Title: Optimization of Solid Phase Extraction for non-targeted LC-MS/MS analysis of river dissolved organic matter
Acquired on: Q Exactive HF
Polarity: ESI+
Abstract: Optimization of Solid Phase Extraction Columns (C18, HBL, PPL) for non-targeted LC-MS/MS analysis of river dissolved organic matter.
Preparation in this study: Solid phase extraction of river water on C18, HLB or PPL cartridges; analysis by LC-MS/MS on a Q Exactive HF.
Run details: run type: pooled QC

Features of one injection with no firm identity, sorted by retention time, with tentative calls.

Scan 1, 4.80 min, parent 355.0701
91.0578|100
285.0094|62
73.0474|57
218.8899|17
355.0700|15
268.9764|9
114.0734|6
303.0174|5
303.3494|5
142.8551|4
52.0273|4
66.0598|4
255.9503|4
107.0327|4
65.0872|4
Likely siloxane background ion.

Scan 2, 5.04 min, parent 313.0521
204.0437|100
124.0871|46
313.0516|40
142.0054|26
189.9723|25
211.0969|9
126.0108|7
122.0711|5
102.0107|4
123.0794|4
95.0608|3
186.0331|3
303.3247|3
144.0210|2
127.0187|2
Composition C12H14ClN4O2S+; not identified further.

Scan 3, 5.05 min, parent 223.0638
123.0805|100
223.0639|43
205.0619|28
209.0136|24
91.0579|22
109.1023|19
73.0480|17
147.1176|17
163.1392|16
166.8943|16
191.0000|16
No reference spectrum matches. No confident formula.
